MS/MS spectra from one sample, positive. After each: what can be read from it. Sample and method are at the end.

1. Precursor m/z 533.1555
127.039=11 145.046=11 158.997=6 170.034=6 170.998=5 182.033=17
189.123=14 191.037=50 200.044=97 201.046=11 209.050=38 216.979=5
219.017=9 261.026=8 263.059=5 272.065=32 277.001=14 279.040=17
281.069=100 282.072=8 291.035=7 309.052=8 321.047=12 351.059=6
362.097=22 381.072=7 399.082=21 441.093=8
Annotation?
Precursor loses C12H20O10 to 209.050. Fragments with one fitting formula: 127.039 C6H7O3+. Elutes at 0.4 min.

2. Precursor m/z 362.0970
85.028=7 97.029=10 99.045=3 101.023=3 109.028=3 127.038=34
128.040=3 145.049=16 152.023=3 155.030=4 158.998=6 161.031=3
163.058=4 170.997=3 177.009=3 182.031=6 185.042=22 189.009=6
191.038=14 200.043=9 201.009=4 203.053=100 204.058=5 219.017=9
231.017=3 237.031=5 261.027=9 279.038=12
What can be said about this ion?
Fragments with one fitting formula: 97.029 C5H5O2+, 85.028 C4H5O2+. Elutes at 0.4 min.

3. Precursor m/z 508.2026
103.055=5(C8H7+) 120.081=78(C8H10N+) 121.082=9 131.049=3 149.060=4(C9H9O2+) 166.085=100(C9H12NO2+)
167.089=12 191.043=3 281.071=3
Identity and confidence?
Tentative composition C21H34NO13+. This ion alone may not settle the call. Elutes at 0.5 min.

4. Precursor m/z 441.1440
92.051=13 93.059=11 94.065=6(C6H8N+) 108.044=32(C6H6NO+) 121.054=6 122.058=12(C5H6N4+•)
124.087=59(C6H10N3+ from *Nc1nc(C)cc(C)n1) 125.092=5 127.032=7(C5H7N2S+) 134.058=6 145.050=11(C7H5N4+) 156.011=21(C6H6NO2S+)
186.033=21 187.030=4 204.043=100(C6H10N3O3S+) 205.045=13 206.037=4(C9H8N3OS+) 238.114=5
254.101=38(C12H16NO5+ from *c1ccc(NC2OC(CO)C(O)C(O)C2O)cc1) 255.107=5 270.098=5 279.089=8 286.093=6(C12H16NO7+) 318.066=18(C15H14N2O4S+•)
321.100=12 441.145=99(precursor)
Identity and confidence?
[M+H]+ of C18H24N4O7S, probably Cc1cc(C)nc(NS(=O)(=O)c2ccc(NC3OC(CO)C(O)C(O)C3O)cc2)n1. Class: Benzene and substituted derivatives. Elutes at 1.1 min.
Ranked candidates for C18H24N4O7S [M+H]+: Cc1cc(C)nc(NS(=O)(=O)c2ccc(NC3OC(CO)C(O)C(O)C3O)cc2)n1 75% | something else 25%

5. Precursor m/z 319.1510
127.074=5 132.044=9(C8H6NO+) 149.060=5(C9H9O2+) 150.055=5(C8H8NO2+) 151.062=7 187.089=6
230.092=5(C12H12N3O2+) 231.076=31(C12H11N2O3+) 232.079=5 232.117=5 233.140=7(C12H17N4O+) 259.122=31
260.127=6 277.129=100(C13H17N4O3+) 278.132=9 284.113=17(C14H14N5O2+) 302.124=28(C14H16N5O3+) 319.152=12(precursor)
Which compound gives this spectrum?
Tentative composition C14H19N6O3+. Elutes at 2.0 min.

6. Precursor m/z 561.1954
337.096=7 351.099=6 365.119=12(C16H22NaO8+) 399.143=22(C22H23O7+) 561.195=100(precursor)
Which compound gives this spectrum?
C26H34NaO12+; most likely C26H34O12 as [M+Na]+. No structure assigned. A better scan would help confirm this. Elutes at 3.3 min.
Ranked candidates for C26H34O12 [M+Na]+: Citrusin A, COc1cc(C=CCO)ccc1OC(CO)C(O)c1ccc(OC2OC(CO)C(O)C(O)C2O)c(OC)c1 36% | COc1cc(C(O)C(COC2OC(CO)C(O)C(O)C2O)Oc2ccc(C=CCO)cc2OC)ccc1O 4% | COc1ccc(C=CCO)cc1OC(CO)C(O)c1ccc(OC2OC(CO)C(O)C(O)C2O)c(OC)c1 3% | something else 57%

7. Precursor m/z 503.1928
133.064=6(C9H9O+) 137.059=100(C8H9O2+) 138.063=16 161.059=37(C10H9O2+) 175.075=31(C11H11O2+) 176.079=7
187.074=23(C12H11O2+) 199.074=12 219.082=12 231.075=8 247.072=8 248.080=5
251.106=39(C17H15O2+) 252.107=14 261.092=5 276.068=5 279.102=31 280.105=9
291.102=22 292.108=12(C19H16O3+•) 295.130=5 311.128=52(C19H19O4+) 312.129=7 323.134=15(C13H23O9+)
324.131=7 355.173=5(C18H27O7+) 389.149=8 501.230=84
What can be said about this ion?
Likely Dehydrodiconiferyl alcohol 4-O-beta-D-glucopyranoside, COc1cc(C2Oc3c(OC)cc(C=CCO)cc3C2CO)ccc1OC1OC(CO)C(O)C(O)C1O or a close isomer (C26H32O11, [M+H-H2O]+). Elutes at 3.8 min.
Ranked candidates for C26H32O11 [M+H-H2O]+: Dehydrodiconiferyl alcohol 4-O-beta-D-glucopyranoside, COc1cc(C2Oc3c(OC)cc(C=CCO)cc3C2CO)ccc1OC1OC(CO)C(O)C(O)C1O 24% | something else 76%

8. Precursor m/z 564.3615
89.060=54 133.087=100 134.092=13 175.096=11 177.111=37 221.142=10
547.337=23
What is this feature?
Tentative composition C24H54NO13+. A better scan would help confirm this. Elutes at 3.8 min.

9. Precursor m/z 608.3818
85.029=7(C4H5O2+) 89.060=4(C4H9O2+) 105.017=4 109.028=6(C6H5O2+) 127.039=12(C6H7O3+) 131.048=3
133.063=15 133.084=12 137.059=100(C8H9O2+) 138.063=8 145.049=10(C6H9O4+) 151.075=4(C9H11O2+)
159.026=7 161.061=5 163.075=39(C10H11O2+) 175.077=5 177.109=6 189.091=5(C12H13O2+)
203.106=12(C13H15O2+) 219.099=3 229.086=3 231.049=4(C9H11O7+) 263.104=3 295.134=22
327.159=28(C20H23O4+) 328.162=4 351.157=5 591.362=3
Annotation?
Tentatively HO-PEG13-OH, OCCOCCOCCOCCOCCOCCOCCOCCOCCOCCOCCOCCOCCO or a related isomer (C26H54O14, [M+NH4]+). A better scan would help confirm this. Elutes at 3.9 min.
Ranked candidates for C26H54O14 [M+NH4]+: HO-PEG13-OH, OCCOCCOCCOCCOCCOCCOCCOCCOCCOCCOCCOCCOCCO 47% | something else 53%

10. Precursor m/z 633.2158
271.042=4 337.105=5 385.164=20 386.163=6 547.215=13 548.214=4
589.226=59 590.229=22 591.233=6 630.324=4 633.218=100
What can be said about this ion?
Precursor loses CO2 to 589.226, C3H2O3 to 547.215. Elutes at 3.9 min.

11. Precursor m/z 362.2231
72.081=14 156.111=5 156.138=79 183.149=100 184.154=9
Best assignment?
Candidate ion formulas, none certain: C23H28N3O+ (82% of fragment height). The first would be C23H27N3O as [M+H]+. Assuming C23H28N3O+: main product ions: 183.149 C10H19N2O+, 156.138 C9H18NO+, 72.081 C4H10N+. Elutes at 4.1 min.

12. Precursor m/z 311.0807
92.050=18(C6H6N+ from *c1ccc(N)cc1) 108.044=34(C6H6NO+) 109.046=2 110.060=3 120.056=2 125.058=2
127.050=3 141.053=5 154.061=11(C6H8N3O2+ from *Nc1cc(OC)nc(OC)n1) 155.069=9 156.011=39(C6H6NO2S+ from *S(=O)(=O)c1ccc(N)cc1) 156.076=100(C6H10N3O2+ from *Nc1cc(OC)nc(OC)n1)
157.013=3 157.079=6 173.058=8 218.022=8(C6H8N3O4S+ from *S(=O)(=O)Nc1cc(OC)nc(OC)n1) 230.079=5 245.103=10(C12H13N4O2+)
311.080=19(precursor)
What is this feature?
[M+H]+ of C12H14N4O4S, probably Sulfadimethoxine, COc1cc(NS(=O)(=O)c2ccc(N)cc2)nc(OC)n1. Class: Benzene and substituted derivatives. Elutes at 4.4 min.
Ranked candidates for C12H14N4O4S [M+H]+: Sulfadimethoxine, COc1cc(NS(=O)(=O)c2ccc(N)cc2)nc(OC)n1 79% | sulphamoprine, COc1cc(OC)nc(NS(=O)(=O)c2ccc(N)cc2)n1 9% | Sulfadoxine, COc1ncnc(NS(=O)(=O)c2ccc(N)cc2)c1OC 5% | something else 7%

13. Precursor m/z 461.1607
119.085=12(C9H11+) 121.028=16(C7H5O2+) 122.036=8 133.065=7(C9H9O+) 135.081=8(C9H11O+) 137.059=76(C8H9O2+)
138.065=7 161.060=32(C10H9O2+) 162.067=8 199.075=20(C13H11O2+) 203.086=8(C16H11+) 231.080=24(C17H11O+)
232.088=13(C17H12O+•) 248.082=14(C17H12O2+•) 249.088=6 259.075=34(C18H11O2+) 260.082=29(C18H12O2+•) 261.083=7
263.108=21 264.112=8 276.075=21 277.085=10(C18H13O3+) 291.101=100(C19H15O3+) 292.106=37
293.076=7 293.115=6 308.103=6 323.127=16(C20H19O4+)
Identity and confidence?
C27H25O7+; most likely C27H24O7 as [M+H]+. No structure assigned. Elutes at 6.4 min.

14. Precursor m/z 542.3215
86.095=7(C5H12N+) 146.981=100(C2H5NaO4P+) 164.996=5 233.193=5 337.275=58(C21H37O3+) 338.279=16
483.246=61(C23H41NaO7P+) 484.252=17 485.257=7 542.323=24(precursor)
What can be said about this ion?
C26H50NNaO7P+; most likely C26H50NO7P as [M+Na]+. No structure assigned. Class: Glycerophospholipids. Elutes at 6.7 min.

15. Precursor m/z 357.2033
93.069=13(C7H9+) 95.084=11 105.068=8 107.084=9(C8H11+) 109.064=9(C7H9O+) 109.102=11(C8H13+)
119.084=46 121.101=31(C9H13+) 131.085=7(C10H11+) 133.100=45(C10H13+) 147.084=9 147.116=23(C11H15+)
149.100=11 149.132=11(C11H17+) 157.101=12(C12H13+) 159.112=9 161.095=15(C11H13O+) 173.131=7
175.111=25(C12H15O+) 175.147=32(C13H19+) 189.162=34 199.144=9 217.160=27 218.161=8
235.172=8 257.150=100(C15H22NaO2+) 258.153=9 275.160=14(C15H24NaO3+)
Annotation?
C20H30NaO4+; most likely C20H30O4 as [M+Na]+. No structure assigned. Elutes at 7.1 min.
Ranked candidates for C20H30O4 [M+Na]+: Crispanone, CC=C(C)C(=O)OC1C=C(C)CCC2(O)C(C(C)C)CC(=O)C12C 18% | Lapidine, CC=C(C)C(=O)OC1CC(C)=CC(=O)C2(C)CCC(O)(C(C)C)C12 9% | something else 73%

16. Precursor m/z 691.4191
123.040=6(C5H8NaO2+) 217.158=3 235.170=2 257.151=78(C15H22NaO2+) 258.153=13 275.161=16(C15H24NaO3+)
276.165=3 357.203=100 358.208=22 359.213=3
What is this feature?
Tentative composition C40H60NaO8+. Elutes at 7.1 min.

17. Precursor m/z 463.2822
81.070=5(C6H9+) 95.085=6(C7H11+) 98.985=6 107.085=2 109.101=6(C8H13+) 123.117=4
127.015=11(C2H8O4P+) 133.101=3 137.134=2 147.117=3 155.009=8(C3H8O5P+) 161.133=2
183.042=8(C5H12O5P+) 201.051=4(C5H14O6P+) 263.234=5 337.273=100(C21H37O3+) 338.276=25 339.283=3
Which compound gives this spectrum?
Tentatively CCCCCC=CCC=CCCCCCCCC(=O)OCC(O)COP(=O)(O)OCC or a related isomer (C23H43O7P, [M+H]+). Class: Glycerophospholipids. Elutes at 7.5 min.
Ranked candidates for C23H43O7P [M+H]+: CCCCCC=CCC=CCCCCCCCC(=O)OCC(O)COP(=O)(O)OCC 41% | CCCCCC=CCC=CCCCCCCCC(=O)OC(CO)COP(=O)(O)OCC (in silico) 5% | something else 54%

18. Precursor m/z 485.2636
67.055=4 81.071=9 83.087=5 95.085=7(C7H11+) 107.085=3 111.080=4
121.100=4(C9H13+) 133.100=5(C10H13+) 137.134=3 147.115=6 148.997=100(C2H7NaO4P+) 167.008=8(C2H9NaO5P+)
218.996=3 223.034=5(C5H13NaO6P+) 263.235=5(C16H32NaO+) 337.208=4 337.274=88(C21H37O3+) 338.277=20
359.260=6 377.267=6(C23H37O4+) 473.195=3 485.263=35(precursor)
Identity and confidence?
Tentatively CCCCCC=CCC=CCCCCCCCC(=O)OCC(O)COP(=O)(O)OCC or a related isomer (C23H43O7P, [M+Na]+). Class: Glycerophospholipids. Elutes at 7.5 min.
Ranked candidates for C23H43O7P [M+Na]+: CCCCCC=CCC=CCCCCCCCC(=O)OCC(O)COP(=O)(O)OCC 35% | CCCCCC=CCC=CCCCCCCCC(=O)OCC(O)COP(=O)(OC)OC (in silico) 7% | something else 58%

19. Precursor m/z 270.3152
71.088=4 85.101=12(C6H13+) 270.315=100(precursor)
Best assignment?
The ion is C18H40N+. Class: Organonitrogen compounds. Elutes at 7.8 min.

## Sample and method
Source given for the study: food metagenome
Acquired on: maXis
Study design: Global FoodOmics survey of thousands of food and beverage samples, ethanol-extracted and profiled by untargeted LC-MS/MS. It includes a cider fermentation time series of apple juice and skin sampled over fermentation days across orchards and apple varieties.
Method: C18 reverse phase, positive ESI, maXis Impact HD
Material: food
Title: GFOP - Food - Plate1-26;28
Keywords: Food, Global FoodOmics, GFOP, Beverage
